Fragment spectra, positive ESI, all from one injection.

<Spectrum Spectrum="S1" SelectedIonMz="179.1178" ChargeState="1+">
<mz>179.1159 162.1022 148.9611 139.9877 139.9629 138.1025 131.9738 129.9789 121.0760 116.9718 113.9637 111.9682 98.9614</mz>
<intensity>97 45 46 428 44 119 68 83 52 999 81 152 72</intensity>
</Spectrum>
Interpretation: Best ion formula, uncertain: C10H15N2O+. This spectrum alone may not be enough to confirm it. Much of the strong signal is not assigned to this ion. RT 551 s.

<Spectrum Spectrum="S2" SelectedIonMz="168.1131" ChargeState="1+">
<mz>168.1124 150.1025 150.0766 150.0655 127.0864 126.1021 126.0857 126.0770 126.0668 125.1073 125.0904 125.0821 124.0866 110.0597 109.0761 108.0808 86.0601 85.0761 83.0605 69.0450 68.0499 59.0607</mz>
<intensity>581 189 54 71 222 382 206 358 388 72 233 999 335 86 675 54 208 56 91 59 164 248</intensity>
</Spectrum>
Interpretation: Composition C8H14N3O+; not identified further. RT 552 s.
Assigned peaks: 168.1124 precursor; 150.1025 C8H12N3+ loss of H2O; 127.0864 C6H11N2O+ loss of C2H3N; 126.1021 C6H12N3+ loss of C2H2O; 126.0668 C5H8N3O+ loss of C3H6; 125.1073 C7H13N2+ loss of HNCO; 124.0866 C6H10N3+ loss of C2H4O; 110.0597 C6H8NO+ loss of C2H6N2; 109.0761 C6H9N2+ loss of C2H5NO; 108.0808 C7H10N+ loss of CH4N2O; 86.0601 C4H8NO+ loss of C4H6N2; 85.0761 C4H9N2+ loss of C4H5NO; 83.0605 C4H7N2+ loss of C4H7NO; 69.0450 C3H5N2+ loss of C5H9NO; 68.0499 C4H6N+; 59.0607 C2H7N2+

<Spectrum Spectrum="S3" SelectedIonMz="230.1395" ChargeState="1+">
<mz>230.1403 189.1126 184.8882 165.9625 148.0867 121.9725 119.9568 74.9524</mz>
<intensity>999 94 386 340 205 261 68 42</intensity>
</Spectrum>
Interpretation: Best ion formula, uncertain: C12H16N5+. Another ion of the same compound would help confirm this. RT 559 s.

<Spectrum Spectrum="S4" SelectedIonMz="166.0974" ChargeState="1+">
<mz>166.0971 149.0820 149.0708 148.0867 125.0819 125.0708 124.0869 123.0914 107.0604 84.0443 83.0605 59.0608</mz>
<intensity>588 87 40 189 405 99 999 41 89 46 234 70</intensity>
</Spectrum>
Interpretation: Likely formula C8H11N3O ([M+H]+, ion C8H12N3O+). RT 552 s.
Possible structures for C8H11N3O [M+H]+ (probability): N-(2,5-dimethylpyrimidin-4-yl)acetamide, CC(=O)Nc1nc(C)ncc1C (in silico), p=9%; CC(=O)Nc1cnc(C)nc1C (in silico), p=4%; CC(=O)Nc1nc(C)cnc1C (in silico), p=4%; other, p=83%
Assigned peaks: 166.0971 precursor; 149.0708 C8H9N2O+ loss of NH3; 148.0867 C8H10N3+ loss of H2O; 125.0708 C6H9N2O+ loss of C2H3N; 124.0869 C6H10N3+ loss of C2H2O; 123.0914 C7H11N2+ loss of HNCO; 107.0604 C6H7N2+ loss of C2H5NO; 84.0443 C4H6NO+ loss of C4H6N2; 83.0605 C4H7N2+ loss of C4H5NO; 59.0608 C2H7N2+

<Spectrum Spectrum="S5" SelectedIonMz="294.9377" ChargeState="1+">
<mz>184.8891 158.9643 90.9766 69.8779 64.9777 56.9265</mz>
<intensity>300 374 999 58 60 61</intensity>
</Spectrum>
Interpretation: Likely inorganic or metal-containing ion. RT 553 s.

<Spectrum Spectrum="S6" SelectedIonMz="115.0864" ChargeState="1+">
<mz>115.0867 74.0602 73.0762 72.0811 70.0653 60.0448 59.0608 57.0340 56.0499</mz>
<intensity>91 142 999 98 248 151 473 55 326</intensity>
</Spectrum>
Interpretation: Likely formula C5H10N2O ([M+H]+, ion C5H11N2O+). RT 560 s.
Possible structures for C5H10N2O [M+H]+ (probability): N-(1-aminopropylidene)acetamide, CCC(N)=NC(C)=O, p=8%; N-ethanimidoyl-N-methylacetamide, CC(=N)N(C)C(C)=O, p=5%; other, p=87%
Assigned peaks: 115.0867 precursor; 74.0602 C3H8NO+ loss of C2H3N; 73.0762 C3H9N2+ loss of C2H2O; 72.0811 C4H10N+ loss of HNCO; 70.0653 C4H8N+ loss of CH3NO; 60.0448 C2H6NO+ loss of C3H5N; 59.0608 C2H7N2+ loss of C3H4O; 57.0340 C3H5O+ loss of C2H6N2; 56.0499 C3H6N+ loss of C2H5NO

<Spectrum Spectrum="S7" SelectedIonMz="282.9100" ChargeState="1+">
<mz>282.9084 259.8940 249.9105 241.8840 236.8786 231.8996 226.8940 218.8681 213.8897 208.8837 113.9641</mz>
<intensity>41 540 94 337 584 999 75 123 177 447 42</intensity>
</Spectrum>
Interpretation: Likely inorganic or metal-containing ion. RT 548 s.

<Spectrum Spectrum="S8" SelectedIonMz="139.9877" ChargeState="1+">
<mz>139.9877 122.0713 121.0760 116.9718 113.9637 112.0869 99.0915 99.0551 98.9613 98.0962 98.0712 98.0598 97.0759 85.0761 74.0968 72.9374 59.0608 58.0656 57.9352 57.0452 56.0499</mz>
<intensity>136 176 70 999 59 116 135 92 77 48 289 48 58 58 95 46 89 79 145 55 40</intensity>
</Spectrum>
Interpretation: Likely nickel adduct ion: NiC4H6N2+. RT 557 s.

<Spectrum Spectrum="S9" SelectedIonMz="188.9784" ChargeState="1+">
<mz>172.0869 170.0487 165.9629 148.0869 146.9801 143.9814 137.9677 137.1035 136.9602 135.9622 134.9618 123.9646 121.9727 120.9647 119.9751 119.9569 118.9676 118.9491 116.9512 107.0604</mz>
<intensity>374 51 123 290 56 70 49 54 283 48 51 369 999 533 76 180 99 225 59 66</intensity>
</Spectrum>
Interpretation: Likely inorganic or metal-containing ion. RT 546 s.

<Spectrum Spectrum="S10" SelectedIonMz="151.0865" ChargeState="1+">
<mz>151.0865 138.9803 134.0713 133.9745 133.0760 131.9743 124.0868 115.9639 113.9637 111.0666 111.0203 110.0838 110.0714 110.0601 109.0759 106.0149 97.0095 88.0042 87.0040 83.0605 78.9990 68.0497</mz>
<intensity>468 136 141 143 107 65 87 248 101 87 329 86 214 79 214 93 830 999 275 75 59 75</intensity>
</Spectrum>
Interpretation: Best ion formula, uncertain: C8H11N2O+. RT 558 s.

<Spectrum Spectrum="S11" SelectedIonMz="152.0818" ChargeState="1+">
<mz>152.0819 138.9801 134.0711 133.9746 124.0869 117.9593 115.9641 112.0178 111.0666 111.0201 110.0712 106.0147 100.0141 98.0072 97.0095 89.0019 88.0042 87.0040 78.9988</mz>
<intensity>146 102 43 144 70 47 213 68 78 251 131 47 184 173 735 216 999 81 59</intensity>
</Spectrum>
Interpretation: Best ion formula, uncertain: C7H10N3O+. This scan alone may not settle the call. Much of the strong signal is not assigned to this ion. RT 552 s.

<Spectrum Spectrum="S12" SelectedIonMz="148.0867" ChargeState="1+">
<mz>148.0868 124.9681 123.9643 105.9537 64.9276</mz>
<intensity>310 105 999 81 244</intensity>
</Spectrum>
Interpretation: Composition C8H10N3+; not identified further. Another ion of the same compound would help confirm this. Much of the strong signal is not assigned to this ion. RT 553 s.

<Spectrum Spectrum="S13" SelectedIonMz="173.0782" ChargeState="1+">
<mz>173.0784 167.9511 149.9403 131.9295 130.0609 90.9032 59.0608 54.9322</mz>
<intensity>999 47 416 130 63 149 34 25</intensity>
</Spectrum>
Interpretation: Likely inorganic or metal-containing ion. RT 556 s.

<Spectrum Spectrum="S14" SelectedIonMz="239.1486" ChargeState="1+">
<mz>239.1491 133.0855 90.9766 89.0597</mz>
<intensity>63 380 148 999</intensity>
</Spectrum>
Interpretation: [M+H]+ of C10H22O6, probably pentaethylene glycol, OCCOCCOCCOCCOCCO. Likely class: Organooxygen compounds. RT 551 s.
Possible structures for C10H22O6 [M+H]+ (probability): pentaethylene glycol, OCCOCCOCCOCCOCCO, p=88%; other, p=12%
Assigned peaks: 239.1491 precursor; 133.0855 C6H13O3+ from *CCOCCOCCO; 89.0597 C4H9O2+ from *CCOCCO

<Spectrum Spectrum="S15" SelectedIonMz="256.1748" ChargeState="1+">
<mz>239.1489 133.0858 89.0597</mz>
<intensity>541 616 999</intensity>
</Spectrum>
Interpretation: [M+NH4]+ of C10H22O6; probably pentaethylene glycol, OCCOCCOCCOCCOCCO or a near isomer. Likely class: Organooxygen compounds. RT 558 s.
Possible structures for C10H22O6 [M+NH4]+ (probability): pentaethylene glycol, OCCOCCOCCOCCOCCO, p=45%; other, p=55%
Assigned peaks: 239.1489 C10H23O6+ loss of NH3; 133.0858 C6H13O3+; 89.0597 C4H9O2+

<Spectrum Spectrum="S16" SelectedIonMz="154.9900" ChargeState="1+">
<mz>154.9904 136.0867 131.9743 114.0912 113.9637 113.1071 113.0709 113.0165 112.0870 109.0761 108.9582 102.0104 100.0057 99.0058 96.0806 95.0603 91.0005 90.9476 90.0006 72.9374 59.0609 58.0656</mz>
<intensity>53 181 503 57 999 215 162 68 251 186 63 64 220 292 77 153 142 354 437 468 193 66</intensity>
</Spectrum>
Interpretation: Likely iron adduct ion: FeC4H7N2O+. RT 545 s.

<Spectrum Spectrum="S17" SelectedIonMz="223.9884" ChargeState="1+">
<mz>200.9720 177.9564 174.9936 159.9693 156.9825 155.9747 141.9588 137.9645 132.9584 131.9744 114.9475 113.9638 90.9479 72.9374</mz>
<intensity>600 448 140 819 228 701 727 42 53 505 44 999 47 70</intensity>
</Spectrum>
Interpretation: Likely inorganic or metal-containing ion. RT 562 s.

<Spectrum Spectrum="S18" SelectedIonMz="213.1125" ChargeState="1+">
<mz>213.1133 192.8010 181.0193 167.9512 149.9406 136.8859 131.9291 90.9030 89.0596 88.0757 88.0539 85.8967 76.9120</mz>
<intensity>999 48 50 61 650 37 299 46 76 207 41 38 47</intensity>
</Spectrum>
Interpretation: Likely inorganic or metal-containing ion. RT 547 s.

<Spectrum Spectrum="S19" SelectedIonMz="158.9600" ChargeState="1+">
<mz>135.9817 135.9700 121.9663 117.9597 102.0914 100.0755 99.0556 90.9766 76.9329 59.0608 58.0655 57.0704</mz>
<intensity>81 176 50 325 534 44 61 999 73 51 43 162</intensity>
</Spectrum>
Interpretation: Likely inorganic or metal-containing ion. RT 545 s.

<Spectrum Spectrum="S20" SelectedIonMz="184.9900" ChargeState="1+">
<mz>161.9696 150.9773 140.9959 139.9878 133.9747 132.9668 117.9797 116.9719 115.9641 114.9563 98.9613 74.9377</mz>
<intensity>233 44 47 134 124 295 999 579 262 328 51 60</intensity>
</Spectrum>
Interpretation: Likely inorganic or metal-containing ion. RT 548 s.

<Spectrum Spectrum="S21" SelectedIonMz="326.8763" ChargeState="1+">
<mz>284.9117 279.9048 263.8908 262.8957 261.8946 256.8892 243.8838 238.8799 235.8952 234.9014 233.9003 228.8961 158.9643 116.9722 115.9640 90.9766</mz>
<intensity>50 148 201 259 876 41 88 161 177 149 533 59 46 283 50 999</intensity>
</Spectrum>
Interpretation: Likely inorganic or metal-containing ion. RT 544 s.

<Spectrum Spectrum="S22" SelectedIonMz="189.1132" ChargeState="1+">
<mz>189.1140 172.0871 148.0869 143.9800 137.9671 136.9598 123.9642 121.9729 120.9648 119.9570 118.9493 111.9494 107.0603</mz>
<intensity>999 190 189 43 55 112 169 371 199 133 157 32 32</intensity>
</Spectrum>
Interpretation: Likely inorganic or metal-containing ion. RT 556 s.

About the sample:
Organism or sample type: Homo sapiens
MS platform: Q Exactive
Study design: Human samples (likely saliva cortisol series) collected at several times of day and profiled by untargeted LC-MS as part of a SEED project. The design supports comparing collection time points within the same subject.
Preparation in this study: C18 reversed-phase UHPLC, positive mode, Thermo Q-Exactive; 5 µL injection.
Method: C18 reversed-phase, positive mode, Q Exactive
Time: 10:00
Study: SEED - - part 1 Jan 2018
Keywords: SEED, Human
